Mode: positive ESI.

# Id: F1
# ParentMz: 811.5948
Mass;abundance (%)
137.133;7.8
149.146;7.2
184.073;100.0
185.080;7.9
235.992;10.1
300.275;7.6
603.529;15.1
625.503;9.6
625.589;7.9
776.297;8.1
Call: Ion formula probably C45H84N2O8P+. Retention time: 499 s.
Peaks:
- 185.080 C9H13O4+
- 184.073 C5H15NO4P+
- 137.133 C10H17+

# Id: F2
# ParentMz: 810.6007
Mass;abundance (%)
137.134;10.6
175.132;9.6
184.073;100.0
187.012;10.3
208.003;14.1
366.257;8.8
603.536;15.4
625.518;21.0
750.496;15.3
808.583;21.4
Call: Likely the lipid PC 38:4 (C46H84NO8P, [M+H]+). Retention time: 509 s.
Peaks:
- 603.536 C39H71O4+
- 184.073 C5H15NO4P+
- 175.132 C9H19O3+

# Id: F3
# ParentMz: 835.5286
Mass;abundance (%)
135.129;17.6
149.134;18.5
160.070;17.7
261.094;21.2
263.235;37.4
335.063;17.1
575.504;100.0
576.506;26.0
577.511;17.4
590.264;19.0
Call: C43H80O13P+; most likely C43H79O13P as [M+H]+. No structure assigned. Retention time: 509 s.

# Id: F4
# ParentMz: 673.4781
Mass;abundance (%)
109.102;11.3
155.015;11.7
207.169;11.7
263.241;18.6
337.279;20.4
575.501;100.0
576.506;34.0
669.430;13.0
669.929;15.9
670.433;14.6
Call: C37H70O8P+; most likely C37H69O8P as [M+H]+. No structure assigned. Likely class: Glycerophospholipids. Retention time: 511 s.
Peaks:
- 575.501 C37H67O4+ (loss of H3PO4)
- 109.102 C8H13+

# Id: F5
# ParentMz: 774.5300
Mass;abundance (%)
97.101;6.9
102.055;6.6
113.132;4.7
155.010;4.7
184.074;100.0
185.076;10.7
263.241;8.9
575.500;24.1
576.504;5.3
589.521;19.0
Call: C41H77NO10P+; most likely C41H76NO10P as [M+H]+. No structure assigned. Retention time: 514 s.
Peaks:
- 589.521 C38H69O4+ (loss of C3H8NO6P)
- 575.500 C37H67O4+ (loss of C4H10NO6P)
- 155.010 C3H8O5P+
- 113.132 C8H17+
- 102.055 C4H8NO2+
- 97.101 C7H13+

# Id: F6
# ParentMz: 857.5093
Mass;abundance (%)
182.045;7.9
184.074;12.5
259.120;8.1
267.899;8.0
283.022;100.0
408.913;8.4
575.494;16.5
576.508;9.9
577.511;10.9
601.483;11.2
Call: Tentatively the lipid PI 34:2 (C43H79O13P, [M+Na]+). Retention time: 517 s.

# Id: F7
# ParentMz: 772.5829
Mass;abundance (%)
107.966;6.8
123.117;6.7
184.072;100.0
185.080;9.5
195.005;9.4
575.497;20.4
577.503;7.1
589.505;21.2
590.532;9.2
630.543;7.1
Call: Ion formula probably C43H83NO8P+. Likely class: Glycerophospholipids. Retention time: 518 s.
Peaks:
- 630.543 C40H72NO4+ (loss of C3H11O4P)
- 195.005 C5H8O6P+
- 185.080 C9H13O4+
- 184.072 C5H15NO4P+
- 123.117 C9H15+

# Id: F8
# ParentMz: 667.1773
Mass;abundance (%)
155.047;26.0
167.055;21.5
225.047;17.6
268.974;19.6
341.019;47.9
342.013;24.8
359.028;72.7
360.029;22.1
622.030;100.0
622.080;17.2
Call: Likely siloxane background ion. This scan alone may not settle the call. Retention time: 522 s.

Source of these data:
MS platform: maXis
Method: C18 UHPLC, maXis Q-TOF ESI
Run type: standard
Title: 20180213 NSF FGA metadata MassIVE
